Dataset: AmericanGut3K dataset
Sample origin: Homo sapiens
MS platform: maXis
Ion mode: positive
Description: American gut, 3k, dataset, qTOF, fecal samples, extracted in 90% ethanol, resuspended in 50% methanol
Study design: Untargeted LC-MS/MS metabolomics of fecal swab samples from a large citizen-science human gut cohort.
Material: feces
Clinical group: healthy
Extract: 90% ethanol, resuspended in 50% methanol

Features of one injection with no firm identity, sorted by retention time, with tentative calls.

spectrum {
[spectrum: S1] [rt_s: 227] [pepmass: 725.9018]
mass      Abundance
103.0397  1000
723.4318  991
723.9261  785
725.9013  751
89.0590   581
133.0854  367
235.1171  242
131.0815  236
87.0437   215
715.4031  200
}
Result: Small ions: 103.0397 C4H7O3+, 89.0590 C4H9O2+, 87.0437 C4H7O2+. Commonly read as 89.0590 (polyethylene glycol unit), though other structures fit. No confident formula. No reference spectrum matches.

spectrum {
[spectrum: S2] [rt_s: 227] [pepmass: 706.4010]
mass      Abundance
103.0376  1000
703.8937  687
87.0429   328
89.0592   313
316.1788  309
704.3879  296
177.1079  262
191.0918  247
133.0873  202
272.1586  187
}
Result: Ion formula probably C34H60NO14+.

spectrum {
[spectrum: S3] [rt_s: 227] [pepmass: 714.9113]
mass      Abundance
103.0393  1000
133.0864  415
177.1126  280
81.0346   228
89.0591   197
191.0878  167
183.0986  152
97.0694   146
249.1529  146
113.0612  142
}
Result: Small ions: 103.0393 C4H7O3+, 89.0591 C4H9O2+. Commonly read as 89.0591 (polyethylene glycol unit), though other structures fit. No confident formula. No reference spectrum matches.

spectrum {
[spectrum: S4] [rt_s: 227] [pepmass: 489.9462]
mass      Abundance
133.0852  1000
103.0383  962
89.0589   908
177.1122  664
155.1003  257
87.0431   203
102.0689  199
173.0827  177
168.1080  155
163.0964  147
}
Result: Small ions: 103.0383 C4H7O3+, 89.0589 C4H9O2+, 87.0431 C4H7O2+. Commonly read as 89.0589 (polyethylene glycol unit), though other structures fit. No confident formula. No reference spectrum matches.

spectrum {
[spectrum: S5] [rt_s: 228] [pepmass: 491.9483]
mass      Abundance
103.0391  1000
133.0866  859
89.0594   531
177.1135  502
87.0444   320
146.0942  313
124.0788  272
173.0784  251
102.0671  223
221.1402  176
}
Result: Small ions: 103.0391 C4H7O3+, 89.0594 C4H9O2+, 87.0444 C4H7O2+. Commonly read as 89.0594 (polyethylene glycol unit), though other structures fit. No confident formula. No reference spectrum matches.

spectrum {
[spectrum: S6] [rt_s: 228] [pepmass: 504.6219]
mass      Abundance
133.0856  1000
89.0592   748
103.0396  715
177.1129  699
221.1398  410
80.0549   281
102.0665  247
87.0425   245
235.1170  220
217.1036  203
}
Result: Small ions: 103.0396 C4H7O3+, 89.0592 C4H9O2+. Commonly read as 89.0592 (polyethylene glycol unit), though other structures fit. No confident formula. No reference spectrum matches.

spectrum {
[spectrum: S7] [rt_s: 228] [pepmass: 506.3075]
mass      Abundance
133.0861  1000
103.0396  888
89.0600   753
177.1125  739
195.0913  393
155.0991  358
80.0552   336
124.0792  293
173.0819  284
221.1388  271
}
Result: Small ions: 103.0396 C4H7O3+, 89.0600 C4H9O2+. Commonly read as 89.0600 (polyethylene glycol unit), though other structures fit. No confident formula. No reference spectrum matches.

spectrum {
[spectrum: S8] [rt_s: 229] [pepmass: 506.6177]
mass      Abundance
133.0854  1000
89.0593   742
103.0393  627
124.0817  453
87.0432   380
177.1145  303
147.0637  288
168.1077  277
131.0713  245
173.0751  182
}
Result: Small ions: 103.0393 C4H7O3+, 89.0593 C4H9O2+, 87.0432 C4H7O2+. Commonly read as 89.0593 (polyethylene glycol unit), though other structures fit. No confident formula. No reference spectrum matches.
